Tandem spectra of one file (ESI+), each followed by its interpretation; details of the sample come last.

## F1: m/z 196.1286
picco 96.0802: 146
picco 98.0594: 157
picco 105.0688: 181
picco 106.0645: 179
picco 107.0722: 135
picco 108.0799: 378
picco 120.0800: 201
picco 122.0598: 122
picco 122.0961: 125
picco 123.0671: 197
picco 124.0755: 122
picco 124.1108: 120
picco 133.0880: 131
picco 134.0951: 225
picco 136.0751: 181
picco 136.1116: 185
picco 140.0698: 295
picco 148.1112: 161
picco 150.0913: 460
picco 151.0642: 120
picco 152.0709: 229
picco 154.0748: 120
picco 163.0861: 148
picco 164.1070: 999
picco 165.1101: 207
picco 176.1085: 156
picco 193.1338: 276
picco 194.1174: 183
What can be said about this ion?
Formula: undetermined. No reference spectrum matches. Observed at 6.3 min.

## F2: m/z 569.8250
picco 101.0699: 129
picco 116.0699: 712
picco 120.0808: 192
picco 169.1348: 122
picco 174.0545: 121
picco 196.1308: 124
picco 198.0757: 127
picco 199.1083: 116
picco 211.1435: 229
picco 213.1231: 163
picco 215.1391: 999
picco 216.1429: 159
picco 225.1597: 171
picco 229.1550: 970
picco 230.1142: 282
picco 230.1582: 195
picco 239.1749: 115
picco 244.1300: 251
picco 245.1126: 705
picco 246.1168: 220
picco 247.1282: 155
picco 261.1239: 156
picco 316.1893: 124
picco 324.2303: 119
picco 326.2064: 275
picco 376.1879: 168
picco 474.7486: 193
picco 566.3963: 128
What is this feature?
Fragments with one fitting formula: 116.0699 C5H10NO2+, 101.0699 C4H9N2O+. Formula: undetermined. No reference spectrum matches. Observed at 6.5 min.

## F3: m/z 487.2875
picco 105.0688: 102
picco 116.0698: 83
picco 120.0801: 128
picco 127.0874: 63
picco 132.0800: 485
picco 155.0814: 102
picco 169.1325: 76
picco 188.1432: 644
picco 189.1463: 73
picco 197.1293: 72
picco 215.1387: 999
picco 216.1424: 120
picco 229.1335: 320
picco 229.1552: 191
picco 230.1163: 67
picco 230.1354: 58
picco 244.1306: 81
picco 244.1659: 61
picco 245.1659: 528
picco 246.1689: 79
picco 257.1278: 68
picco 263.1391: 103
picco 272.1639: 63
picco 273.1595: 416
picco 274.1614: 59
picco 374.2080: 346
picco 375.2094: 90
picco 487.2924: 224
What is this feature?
Ion C26H39N4O5+, likely [M+H]+ of C26H38N4O5; structure open. Confidence 0.75. Observed at 6.5 min.

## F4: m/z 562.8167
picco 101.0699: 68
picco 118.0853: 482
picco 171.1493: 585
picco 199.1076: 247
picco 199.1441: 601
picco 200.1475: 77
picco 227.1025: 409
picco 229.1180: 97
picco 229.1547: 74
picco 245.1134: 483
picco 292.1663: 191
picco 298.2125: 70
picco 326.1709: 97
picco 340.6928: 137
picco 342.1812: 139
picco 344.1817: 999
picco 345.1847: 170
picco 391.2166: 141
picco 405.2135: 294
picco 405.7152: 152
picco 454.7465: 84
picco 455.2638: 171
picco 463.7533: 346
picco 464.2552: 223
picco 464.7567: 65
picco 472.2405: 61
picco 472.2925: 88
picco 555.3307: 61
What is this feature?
Fragments with one fitting formula: 118.0853 C5H12NO2+, 101.0699 C4H9N2O+. Formula: undetermined. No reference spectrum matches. Observed at 6.2 min.

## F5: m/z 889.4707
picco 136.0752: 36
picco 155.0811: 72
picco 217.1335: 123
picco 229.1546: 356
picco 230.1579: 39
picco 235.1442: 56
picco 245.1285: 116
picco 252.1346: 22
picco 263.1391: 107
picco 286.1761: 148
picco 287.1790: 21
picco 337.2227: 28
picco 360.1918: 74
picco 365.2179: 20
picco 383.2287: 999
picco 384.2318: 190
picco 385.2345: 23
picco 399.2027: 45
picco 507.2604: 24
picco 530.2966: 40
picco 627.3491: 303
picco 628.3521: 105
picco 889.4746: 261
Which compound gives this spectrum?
[M+H]+ of C46H64N8O10; a weak lead is CCC(C)C(NC(=O)C1CCCN1C(=O)CNC(=O)C1CCCN1C(=O)C(Cc1ccccc1)NC(=O)C1CCCN1C(=O)C(Cc1ccc(O)cc1)NC(=O)C(N)C(C)C)C(=O)O or something close to it. Likely class: Carboxylic acids and derivatives. Confidence 0.51. Observed at 6.1 min.
Candidates for C46H64N8O10 [M+H]+, with the chance of each: CCC(C)C(NC(=O)C1CCCN1C(=O)CNC(=O)C1CCCN1C(=O)C(Cc1ccccc1)NC(=O)C1CCCN1C(=O)C(Cc1ccc(O)cc1)NC(=O)C(N)C(C)C)C(=O)O (0.38); something else (0.62)

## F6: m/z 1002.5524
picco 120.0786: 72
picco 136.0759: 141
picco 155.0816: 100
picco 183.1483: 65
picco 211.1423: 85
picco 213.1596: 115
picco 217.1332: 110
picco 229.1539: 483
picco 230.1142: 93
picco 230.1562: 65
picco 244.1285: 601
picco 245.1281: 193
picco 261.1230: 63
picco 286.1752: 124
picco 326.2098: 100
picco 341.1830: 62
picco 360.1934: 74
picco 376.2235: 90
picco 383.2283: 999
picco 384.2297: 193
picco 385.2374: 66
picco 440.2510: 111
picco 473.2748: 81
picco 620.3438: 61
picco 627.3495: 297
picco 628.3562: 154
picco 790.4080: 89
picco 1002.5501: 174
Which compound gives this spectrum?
Ion C52H76N9O11+, likely [M+H]+ of C52H75N9O11; structure open. Confidence 0.83. Observed at 6.5 min.

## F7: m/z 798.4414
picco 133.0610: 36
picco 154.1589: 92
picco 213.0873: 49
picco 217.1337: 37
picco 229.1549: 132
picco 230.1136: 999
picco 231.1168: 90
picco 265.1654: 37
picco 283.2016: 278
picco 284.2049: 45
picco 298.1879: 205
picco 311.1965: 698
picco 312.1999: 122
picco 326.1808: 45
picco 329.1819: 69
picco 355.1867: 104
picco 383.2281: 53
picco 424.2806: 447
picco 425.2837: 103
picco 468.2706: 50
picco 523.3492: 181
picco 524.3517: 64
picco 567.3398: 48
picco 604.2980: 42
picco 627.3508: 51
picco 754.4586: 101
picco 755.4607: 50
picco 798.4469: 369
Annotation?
Precursor loses CO2 to 754.4586. Fragments with one fitting formula: 154.1589 C10H20N+. Formula: undetermined. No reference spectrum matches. Observed at 6.3 min.

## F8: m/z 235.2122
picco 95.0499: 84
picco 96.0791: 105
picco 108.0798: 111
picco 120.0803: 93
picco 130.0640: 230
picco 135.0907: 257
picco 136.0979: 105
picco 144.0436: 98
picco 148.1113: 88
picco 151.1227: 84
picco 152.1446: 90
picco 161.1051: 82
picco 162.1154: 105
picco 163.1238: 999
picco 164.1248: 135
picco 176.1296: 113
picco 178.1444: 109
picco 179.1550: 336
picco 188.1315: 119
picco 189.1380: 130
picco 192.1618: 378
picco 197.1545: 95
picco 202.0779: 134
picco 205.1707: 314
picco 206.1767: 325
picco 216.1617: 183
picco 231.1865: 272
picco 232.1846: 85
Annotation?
Formula: undetermined. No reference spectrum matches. Observed at 6.3 min.

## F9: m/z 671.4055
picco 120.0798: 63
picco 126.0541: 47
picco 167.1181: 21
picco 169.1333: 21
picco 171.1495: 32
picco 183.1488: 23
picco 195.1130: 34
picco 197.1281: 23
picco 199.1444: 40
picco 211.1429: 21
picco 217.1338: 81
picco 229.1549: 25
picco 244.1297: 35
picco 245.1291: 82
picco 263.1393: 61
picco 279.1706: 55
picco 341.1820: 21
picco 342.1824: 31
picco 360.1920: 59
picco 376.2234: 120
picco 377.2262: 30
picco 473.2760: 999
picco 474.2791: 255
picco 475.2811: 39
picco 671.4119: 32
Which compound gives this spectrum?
[M+H]+ of C35H54N6O7; a weak lead is CC(C)CC(NC(=O)C(Cc1ccccc1)NC(=O)C1CCCN1C(=O)C1CCCN1C(=O)C(NC(=O)C(N)C(C)C)C(C)C)C(=O)O or something close to it. Likely class: Polypeptides. Confidence 0.58. Observed at 6.2 min.
Candidates for C35H54N6O7 [M+H]+, with the chance of each: CC(C)CC(NC(=O)C(Cc1ccccc1)NC(=O)C1CCCN1C(=O)C1CCCN1C(=O)C(NC(=O)C(N)C(C)C)C(C)C)C(=O)O (0.58); CCC(C)C(NC(=O)C(Cc1ccccc1)NC(=O)C1CCCN1C(=O)C1CCCN1C(=O)C(NC(=O)C(N)C(C)C)C(C)C)C(=O)O (in silico) (0.05); something else (0.37)

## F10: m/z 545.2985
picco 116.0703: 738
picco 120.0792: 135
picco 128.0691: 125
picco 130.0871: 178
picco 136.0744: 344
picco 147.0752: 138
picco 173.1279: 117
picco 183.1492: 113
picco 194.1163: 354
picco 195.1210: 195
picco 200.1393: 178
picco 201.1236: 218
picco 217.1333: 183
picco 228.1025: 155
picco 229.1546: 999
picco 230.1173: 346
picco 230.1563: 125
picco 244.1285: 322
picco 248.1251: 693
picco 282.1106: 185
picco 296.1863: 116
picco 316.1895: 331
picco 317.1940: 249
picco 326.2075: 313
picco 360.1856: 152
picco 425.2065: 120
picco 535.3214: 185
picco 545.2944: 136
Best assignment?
Fragments with one fitting formula: 130.0871 C6H12NO2+, 116.0703 C5H10NO2+. Formula: undetermined. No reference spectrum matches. Observed at 6.6 min.

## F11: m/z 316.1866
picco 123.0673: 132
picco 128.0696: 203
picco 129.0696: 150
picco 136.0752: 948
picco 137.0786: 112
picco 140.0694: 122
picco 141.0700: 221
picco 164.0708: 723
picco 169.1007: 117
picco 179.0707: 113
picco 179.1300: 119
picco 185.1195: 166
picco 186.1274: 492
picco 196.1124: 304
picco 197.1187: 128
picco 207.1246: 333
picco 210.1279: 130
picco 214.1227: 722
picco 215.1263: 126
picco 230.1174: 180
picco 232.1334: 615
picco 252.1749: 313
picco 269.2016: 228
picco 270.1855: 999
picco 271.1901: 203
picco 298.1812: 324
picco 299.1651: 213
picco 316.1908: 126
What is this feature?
Ranked ion formulas (unconfirmed): C19H26NO3+ 0.39. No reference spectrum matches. Observed at 6.4 min.

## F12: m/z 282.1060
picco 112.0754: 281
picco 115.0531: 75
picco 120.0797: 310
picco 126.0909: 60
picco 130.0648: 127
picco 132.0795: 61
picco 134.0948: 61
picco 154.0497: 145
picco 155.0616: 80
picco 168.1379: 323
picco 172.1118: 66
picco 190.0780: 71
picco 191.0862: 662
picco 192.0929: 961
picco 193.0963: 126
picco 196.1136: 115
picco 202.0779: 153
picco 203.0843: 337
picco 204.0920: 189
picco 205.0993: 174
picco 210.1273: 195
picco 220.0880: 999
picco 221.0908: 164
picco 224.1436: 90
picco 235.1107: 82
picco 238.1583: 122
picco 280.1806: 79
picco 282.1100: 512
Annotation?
Probably not a sample metabolite as such: calcium adduct ion, CaC12H22N2OS+. Confidence 0.64. Observed at 6.6 min.

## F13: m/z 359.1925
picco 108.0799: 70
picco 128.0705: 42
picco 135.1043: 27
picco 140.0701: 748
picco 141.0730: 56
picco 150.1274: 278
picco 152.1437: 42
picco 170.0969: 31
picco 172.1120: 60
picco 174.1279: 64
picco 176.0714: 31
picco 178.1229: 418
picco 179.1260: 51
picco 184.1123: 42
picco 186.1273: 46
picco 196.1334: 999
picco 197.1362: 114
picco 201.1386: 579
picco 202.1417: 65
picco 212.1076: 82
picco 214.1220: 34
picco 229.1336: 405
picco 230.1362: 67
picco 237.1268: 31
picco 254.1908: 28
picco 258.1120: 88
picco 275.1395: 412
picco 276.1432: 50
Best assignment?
Ion C20H27N2O4+, likely [M+H]+ of C20H26N2O4; structure open. This scan alone may not settle the call. Confidence 0.74. Observed at 6.3 min.

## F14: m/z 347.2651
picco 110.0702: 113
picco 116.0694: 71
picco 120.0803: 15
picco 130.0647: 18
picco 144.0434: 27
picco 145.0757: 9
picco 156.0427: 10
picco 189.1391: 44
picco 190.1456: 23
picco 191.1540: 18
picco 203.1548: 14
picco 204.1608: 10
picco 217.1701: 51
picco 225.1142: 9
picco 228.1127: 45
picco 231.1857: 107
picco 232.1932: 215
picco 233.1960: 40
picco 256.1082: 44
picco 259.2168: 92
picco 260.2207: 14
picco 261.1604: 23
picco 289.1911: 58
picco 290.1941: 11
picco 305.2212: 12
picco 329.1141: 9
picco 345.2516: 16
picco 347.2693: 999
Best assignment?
Fragments with one fitting formula: 116.0694 C5H10NO2+. Ranked ion formulas (unconfirmed): C21H35N2O2+ 0.19. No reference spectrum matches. Observed at 6.7 min.

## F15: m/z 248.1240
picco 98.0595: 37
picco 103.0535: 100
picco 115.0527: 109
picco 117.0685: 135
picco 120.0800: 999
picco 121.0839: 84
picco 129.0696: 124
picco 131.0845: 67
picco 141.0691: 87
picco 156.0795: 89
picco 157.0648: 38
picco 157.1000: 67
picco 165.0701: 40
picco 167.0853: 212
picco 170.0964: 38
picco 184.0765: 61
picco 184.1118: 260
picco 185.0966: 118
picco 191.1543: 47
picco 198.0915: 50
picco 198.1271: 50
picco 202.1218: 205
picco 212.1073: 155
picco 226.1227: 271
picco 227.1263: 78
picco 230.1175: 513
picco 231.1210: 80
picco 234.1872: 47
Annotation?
Ranked ion formulas (unconfirmed): C14H18NO3+ 0.56. Top candidate: [M+H]+ of C14H17NO3. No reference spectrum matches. Observed at 6.0 min.

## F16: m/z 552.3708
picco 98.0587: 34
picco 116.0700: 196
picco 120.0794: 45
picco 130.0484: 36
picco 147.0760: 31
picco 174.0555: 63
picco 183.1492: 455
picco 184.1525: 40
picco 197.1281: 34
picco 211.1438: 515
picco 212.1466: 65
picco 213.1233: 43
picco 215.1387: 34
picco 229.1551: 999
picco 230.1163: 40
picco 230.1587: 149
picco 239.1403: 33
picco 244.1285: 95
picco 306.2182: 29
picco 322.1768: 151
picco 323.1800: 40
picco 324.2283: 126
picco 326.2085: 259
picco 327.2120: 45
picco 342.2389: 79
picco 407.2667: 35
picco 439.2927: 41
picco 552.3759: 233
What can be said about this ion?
Ion C28H50N5O6+, likely [M+H]+ of C28H49N5O6; structure open. Confidence 0.83. Observed at 6.1 min.
Candidates for C28H49N5O6 [M+H]+, with the chance of each: CC(C)CC(N)C(=O)N1CCCC1C(=O)NC(CC(C)C)C(=O)N1CCCC1C(=O)NC(CC(C)C)C(=O)O (0.11); CCC(C)C(N)C(=O)N1CCCC1C(=O)NC(C(=O)N1CCCC1C(=O)NC(C(=O)O)C(C)CC)C(C)CC (in silico) (0.04); something else (0.85)

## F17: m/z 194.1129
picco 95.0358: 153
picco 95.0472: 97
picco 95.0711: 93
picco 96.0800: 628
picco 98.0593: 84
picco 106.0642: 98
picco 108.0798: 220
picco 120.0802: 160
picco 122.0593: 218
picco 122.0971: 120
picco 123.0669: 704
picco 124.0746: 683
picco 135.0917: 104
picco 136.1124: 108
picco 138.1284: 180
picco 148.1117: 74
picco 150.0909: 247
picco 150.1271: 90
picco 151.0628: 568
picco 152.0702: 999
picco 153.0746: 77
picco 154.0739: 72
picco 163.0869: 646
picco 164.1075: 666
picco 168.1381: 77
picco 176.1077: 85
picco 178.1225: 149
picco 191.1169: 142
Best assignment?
Formula: undetermined. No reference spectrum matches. Observed at 6.6 min.

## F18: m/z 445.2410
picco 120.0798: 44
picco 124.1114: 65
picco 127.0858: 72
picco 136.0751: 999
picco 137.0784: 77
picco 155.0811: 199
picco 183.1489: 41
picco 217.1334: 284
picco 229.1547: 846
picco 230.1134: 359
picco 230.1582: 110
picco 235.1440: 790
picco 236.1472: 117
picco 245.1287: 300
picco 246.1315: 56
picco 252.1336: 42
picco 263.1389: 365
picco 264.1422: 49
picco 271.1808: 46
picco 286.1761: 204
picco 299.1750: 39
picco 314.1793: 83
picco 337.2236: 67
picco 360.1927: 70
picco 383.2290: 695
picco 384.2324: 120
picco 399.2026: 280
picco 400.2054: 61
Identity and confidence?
Precursor loses C2H6O to 399.2026. Ranked ion formulas (unconfirmed): C23H33N4O5+ 0.10. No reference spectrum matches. Observed at 6.1 min.

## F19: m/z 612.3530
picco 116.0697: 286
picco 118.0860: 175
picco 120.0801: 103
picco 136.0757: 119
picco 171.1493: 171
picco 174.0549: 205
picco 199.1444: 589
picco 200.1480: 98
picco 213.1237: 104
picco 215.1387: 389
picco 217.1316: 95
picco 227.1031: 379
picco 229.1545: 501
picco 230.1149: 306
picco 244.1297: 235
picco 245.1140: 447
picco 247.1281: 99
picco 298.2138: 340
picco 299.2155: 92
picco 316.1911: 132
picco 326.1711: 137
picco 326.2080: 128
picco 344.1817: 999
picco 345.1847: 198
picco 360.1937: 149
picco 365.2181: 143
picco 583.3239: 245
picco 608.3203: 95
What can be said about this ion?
Fragments with one fitting formula: 118.0860 C5H12NO2+, 116.0697 C5H10NO2+. Formula: undetermined. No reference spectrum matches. Observed at 6.5 min.

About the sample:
Source: Photorhabdus or Xenorhabdus
Instrument: impact
Preparation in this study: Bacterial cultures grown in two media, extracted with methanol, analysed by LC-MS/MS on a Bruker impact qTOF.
Material: bacterial culture extract
Method: Bruker impact qTOF LC-MS/MS
Extract: methanol
Study: PhotoXeno Thai screen
Tags: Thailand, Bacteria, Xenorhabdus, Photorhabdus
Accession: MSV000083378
